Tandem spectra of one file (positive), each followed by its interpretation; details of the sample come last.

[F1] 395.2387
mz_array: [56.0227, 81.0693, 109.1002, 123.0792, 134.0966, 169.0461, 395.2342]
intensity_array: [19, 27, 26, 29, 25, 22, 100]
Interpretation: Tentative composition C20H36NaO6+. Observed at 12.8 min.
Assigned peaks: 81.0693 = C6H9+ | 109.1002 = C8H13+ | 123.0792 = C8H11O+ | 169.0461 = C6H10NaO4+ | 395.2342 = C20H36NaO6+ (precursor)
Possible structures for C20H36O6 [M+Na]+ (probability): 4,7-di(butanoyloxy)octyl butanoate, CCCC(=O)OCCCC(CCC(C)OC(=O)CCC)OC(=O)CCC, p=0.20 | other, p=0.80

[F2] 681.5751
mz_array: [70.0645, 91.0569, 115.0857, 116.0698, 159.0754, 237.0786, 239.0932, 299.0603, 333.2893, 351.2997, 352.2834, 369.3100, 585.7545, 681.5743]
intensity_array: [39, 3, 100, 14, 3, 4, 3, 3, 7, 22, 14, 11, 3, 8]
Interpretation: Tentatively CCCCCCCCCCCCCC(CC(=O)NC(CCCN)C(=O)O)OC(=O)CC(O)CCCCCCCC1CC1CCCCCC or a related isomer (C40H76N2O6, [M+H]+). Class: Carboxylic acids and derivatives. Observed at 12.8 min.
Assigned peaks: 70.0645 = C4H8N+ | 115.0857 = C5H11N2O+ | 116.0698 = C5H10NO2+ | 351.2997 = C21H39N2O2+ | 352.2834 = C21H38NO3+ | 369.3100 = C21H41N2O3+ | 681.5743 = C40H77N2O6+ (precursor)
Possible structures for C40H76N2O6 [M+H]+ (probability): CCCCCCCCCCCCCC(CC(=O)NC(CCCN)C(=O)O)OC(=O)C(O)CCCCCCCCC1CC1CCCCCC, p=0.30 | CCCCCCCCCCCCCC(CC(=O)NC(CCCN)C(=O)O)OC(=O)CC(O)CCCCCCCC1CC1CCCCCC, p=0.30 | other, p=0.40

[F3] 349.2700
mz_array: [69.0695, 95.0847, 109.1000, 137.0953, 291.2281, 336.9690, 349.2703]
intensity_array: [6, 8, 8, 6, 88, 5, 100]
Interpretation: Tentative composition C20H38NaO3+. Observed at 12.8 min.
Assigned peaks: 69.0695 = C5H9+ | 95.0847 = C7H11+ | 109.1000 = C8H13+ | 137.0953 = C9H13O+ | 349.2703 = C20H38NaO3+ (precursor)

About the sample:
MS platform: Orbitrap Fusion Lumos
Sample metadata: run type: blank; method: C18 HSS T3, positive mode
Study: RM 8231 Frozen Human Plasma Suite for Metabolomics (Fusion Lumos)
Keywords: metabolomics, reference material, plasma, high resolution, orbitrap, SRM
